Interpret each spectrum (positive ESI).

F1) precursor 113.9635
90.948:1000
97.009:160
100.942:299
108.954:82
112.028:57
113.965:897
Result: Likely iron adduct ion: FeC2H4NO+. tR 2.5 min.

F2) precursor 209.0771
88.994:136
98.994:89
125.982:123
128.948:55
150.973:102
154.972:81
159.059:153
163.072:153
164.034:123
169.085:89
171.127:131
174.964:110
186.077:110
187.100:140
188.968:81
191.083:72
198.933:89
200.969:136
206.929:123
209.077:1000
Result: Ion formula C9H14NaO4+; adduct and structure open. This ion alone may not settle the call. Much of the strong signal is not assigned to this ion. tR 2.6 min.

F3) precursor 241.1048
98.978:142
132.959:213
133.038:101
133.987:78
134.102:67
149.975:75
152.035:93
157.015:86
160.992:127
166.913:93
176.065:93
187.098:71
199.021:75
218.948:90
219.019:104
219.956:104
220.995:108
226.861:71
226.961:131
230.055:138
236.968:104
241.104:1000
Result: Ion formula C10H18NaO5+; adduct and structure open. This ion alone may not settle the call. Much of the strong signal is not assigned to this ion. tR 2.8 min.

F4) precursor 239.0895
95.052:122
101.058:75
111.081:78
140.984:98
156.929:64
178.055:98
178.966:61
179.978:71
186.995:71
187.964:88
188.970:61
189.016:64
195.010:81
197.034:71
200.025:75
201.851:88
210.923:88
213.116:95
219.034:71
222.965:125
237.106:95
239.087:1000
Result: Ion formula C10H16NaO5+; adduct and structure open. This ion alone may not settle the call. tR 2.9 min.

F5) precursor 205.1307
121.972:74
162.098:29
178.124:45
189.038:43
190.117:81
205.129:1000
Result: Ion formula C10H18N2NaO+; adduct and structure open. A better scan would help confirm this. tR 2.9 min.

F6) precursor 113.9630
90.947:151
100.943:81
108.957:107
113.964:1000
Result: Reads as inorganic or metal-containing ion. A better scan would help confirm this. tR 3.7 min.

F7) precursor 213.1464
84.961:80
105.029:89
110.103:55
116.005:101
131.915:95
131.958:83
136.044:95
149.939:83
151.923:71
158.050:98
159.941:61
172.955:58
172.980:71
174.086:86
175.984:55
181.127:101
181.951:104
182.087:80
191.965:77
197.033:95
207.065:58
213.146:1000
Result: Best ion formula, uncertain: C12H21O3+. A better scan would help confirm this. tR 3.9 min.

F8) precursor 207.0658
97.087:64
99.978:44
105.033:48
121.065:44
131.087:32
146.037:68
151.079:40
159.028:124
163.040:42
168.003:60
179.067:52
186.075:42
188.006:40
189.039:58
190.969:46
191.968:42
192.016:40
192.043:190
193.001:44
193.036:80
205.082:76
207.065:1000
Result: Likely formula C11H10O4 ([M+H]+, ion C11H11O4+). tR 4.2 min.

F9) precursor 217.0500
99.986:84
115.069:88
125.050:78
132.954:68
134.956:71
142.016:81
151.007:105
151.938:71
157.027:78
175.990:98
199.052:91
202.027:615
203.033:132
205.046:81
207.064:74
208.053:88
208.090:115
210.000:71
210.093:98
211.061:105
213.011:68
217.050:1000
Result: Best ion formula, uncertain: C12H9O4+. tR 4.4 min.

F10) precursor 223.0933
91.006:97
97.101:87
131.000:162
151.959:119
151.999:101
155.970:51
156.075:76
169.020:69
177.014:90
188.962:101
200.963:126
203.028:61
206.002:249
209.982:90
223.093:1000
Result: Best ion formula, uncertain: C10H16NaO4+. This ion alone may not settle the call. tR 4.7 min.

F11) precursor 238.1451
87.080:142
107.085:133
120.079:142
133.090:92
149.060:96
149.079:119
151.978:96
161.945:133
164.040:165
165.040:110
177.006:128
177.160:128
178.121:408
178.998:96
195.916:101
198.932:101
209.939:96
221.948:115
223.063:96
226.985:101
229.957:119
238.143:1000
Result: Ion formula C13H20NO3+; adduct and structure open. A better scan would help confirm this. tR 4.7 min.

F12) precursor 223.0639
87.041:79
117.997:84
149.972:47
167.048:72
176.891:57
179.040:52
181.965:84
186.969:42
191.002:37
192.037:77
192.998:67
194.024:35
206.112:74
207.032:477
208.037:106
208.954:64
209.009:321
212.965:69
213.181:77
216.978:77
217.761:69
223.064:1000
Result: Reads as siloxane background ion. A better scan would help confirm this. tR 4.8 min.

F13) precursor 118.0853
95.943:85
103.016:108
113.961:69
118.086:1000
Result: Ion formula C5H12NO2+; adduct and structure open. A better scan would help confirm this. tR 5.1 min.

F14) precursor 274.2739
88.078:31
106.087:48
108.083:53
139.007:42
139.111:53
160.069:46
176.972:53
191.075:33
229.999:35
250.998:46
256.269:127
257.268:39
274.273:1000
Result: Best ion formula, uncertain: C16H36NO2+. tR 5.4 min.

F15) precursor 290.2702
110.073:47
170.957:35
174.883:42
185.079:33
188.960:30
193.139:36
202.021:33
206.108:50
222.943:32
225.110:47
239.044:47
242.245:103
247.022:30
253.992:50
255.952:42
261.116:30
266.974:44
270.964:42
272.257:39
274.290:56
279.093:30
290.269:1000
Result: Best ion formula, uncertain: C16H36NO3+. A better scan would help confirm this. tR 5.5 min.

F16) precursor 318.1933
105.069:78 C8H9+
107.085:592 C8H11+
108.090:98
121.077:135
124.993:167
135.078:245
163.077:473
163.116:82
164.073:155
167.104:184
181.117:212
182.127:78
195.089:102
209.115:310 C12H17O3+
215.991:122
241.141:392 C13H21O4+ (C2H7NO2 lost)
242.151:155
257.130:90
269.139:1000 C14H21O5+ (CH7NO lost)
271.954:118
291.930:98
302.178:114
Result: Likely formula C15H24O6 ([M+NH4]+, ion C15H28NO6+). A better scan would help confirm this. tR 5.7 min.

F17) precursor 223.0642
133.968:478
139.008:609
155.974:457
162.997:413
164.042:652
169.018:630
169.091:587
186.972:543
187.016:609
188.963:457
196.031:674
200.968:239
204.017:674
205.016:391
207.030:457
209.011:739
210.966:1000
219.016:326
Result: Reads as siloxane background ion. A better scan would help confirm this. tR 6.6 min.

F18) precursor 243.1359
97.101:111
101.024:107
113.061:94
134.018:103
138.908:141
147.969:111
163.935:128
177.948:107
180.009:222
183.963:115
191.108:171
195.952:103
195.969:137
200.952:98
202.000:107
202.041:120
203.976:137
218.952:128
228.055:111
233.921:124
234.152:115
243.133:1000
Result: Unassigned. tR 6.9 min.

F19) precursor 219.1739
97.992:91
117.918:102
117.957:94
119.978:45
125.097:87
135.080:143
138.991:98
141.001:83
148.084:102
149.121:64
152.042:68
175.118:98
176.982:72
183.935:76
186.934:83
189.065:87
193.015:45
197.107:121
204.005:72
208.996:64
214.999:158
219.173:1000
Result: Best ion formula, uncertain: C15H23O+. A better scan would help confirm this. tR 7.6 min.

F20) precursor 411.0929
128.047:131 C7H7NNa+
253.010:78
279.004:93
284.774:60
351.908:52
369.198:108
408.996:60
411.096:1000 precursor
Result: Best ion formula, uncertain: C22H16N2NaO5+. A better scan would help confirm this. tR 8.0 min.

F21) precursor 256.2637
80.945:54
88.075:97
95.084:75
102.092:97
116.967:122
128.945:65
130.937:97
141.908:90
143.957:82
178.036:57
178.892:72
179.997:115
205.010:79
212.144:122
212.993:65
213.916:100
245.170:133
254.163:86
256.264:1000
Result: Best ion formula, uncertain: C16H34NO+. A better scan would help confirm this. tR 9.2 min.

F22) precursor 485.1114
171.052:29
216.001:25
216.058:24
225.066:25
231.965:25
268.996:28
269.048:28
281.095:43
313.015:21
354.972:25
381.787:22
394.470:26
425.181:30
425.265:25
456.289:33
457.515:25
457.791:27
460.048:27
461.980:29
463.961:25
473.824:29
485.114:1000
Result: Best ion formula, uncertain: C23H21F3N2NaO3S+. This ion alone may not settle the call. tR 9.3 min.

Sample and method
Species: Citrus medica
Instrument: maXis 4G
Study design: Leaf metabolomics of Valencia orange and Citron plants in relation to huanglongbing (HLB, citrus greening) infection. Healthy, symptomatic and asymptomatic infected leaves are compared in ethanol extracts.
Material: leaf
Strain: Citron
Extract: ethanol
Dataset: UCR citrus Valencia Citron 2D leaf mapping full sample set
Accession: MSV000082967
